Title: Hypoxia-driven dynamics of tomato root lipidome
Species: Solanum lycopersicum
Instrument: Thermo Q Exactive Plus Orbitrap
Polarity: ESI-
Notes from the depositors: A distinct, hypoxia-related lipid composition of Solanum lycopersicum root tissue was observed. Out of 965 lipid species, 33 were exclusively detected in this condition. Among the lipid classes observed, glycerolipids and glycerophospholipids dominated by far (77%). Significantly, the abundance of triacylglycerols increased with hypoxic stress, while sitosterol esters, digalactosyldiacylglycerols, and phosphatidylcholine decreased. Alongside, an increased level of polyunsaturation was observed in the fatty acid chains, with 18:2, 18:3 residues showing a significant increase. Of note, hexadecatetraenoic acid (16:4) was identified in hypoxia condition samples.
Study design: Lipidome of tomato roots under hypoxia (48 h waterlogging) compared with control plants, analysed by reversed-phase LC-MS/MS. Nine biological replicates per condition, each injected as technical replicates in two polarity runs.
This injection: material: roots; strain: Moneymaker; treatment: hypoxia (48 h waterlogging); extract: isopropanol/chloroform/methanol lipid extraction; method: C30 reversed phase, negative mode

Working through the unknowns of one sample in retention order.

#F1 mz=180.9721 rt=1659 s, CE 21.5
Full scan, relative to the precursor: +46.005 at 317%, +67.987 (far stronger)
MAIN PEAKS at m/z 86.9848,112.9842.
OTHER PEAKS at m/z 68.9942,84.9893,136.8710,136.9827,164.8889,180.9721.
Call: Likely inorganic or metal-containing ion.

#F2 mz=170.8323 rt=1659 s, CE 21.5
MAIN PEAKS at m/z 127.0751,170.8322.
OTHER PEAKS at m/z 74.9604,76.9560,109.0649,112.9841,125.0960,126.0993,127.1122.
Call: Likely inorganic or metal-containing ion. The spectrum may be mixed.

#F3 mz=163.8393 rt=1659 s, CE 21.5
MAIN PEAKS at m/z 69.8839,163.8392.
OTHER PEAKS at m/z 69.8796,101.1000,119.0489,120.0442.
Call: Likely inorganic or metal-containing ion.

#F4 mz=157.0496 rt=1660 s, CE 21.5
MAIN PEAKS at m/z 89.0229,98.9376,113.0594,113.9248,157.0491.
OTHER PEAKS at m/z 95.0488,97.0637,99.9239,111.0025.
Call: Likely inorganic or metal-containing ion. A better scan would help confirm this. The spectrum may be mixed.

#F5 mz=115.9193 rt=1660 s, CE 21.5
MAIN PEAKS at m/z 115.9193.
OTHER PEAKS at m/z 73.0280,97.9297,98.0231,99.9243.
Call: Likely inorganic or metal-containing ion.

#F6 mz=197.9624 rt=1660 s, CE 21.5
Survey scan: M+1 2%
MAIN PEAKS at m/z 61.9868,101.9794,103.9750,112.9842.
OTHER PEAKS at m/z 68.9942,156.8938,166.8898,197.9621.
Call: Likely inorganic or metal-containing ion.

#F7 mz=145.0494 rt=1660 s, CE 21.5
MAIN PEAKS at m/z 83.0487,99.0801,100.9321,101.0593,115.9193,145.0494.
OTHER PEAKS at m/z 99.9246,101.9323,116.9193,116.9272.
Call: Likely inorganic or metal-containing ion. A better scan would help confirm this. The spectrum may be mixed.

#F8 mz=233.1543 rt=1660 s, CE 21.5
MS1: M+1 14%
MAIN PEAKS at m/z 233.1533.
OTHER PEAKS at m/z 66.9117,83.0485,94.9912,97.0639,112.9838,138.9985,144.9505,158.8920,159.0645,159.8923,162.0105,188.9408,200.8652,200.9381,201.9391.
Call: Likely inorganic or metal-containing ion. A better scan would help confirm this.
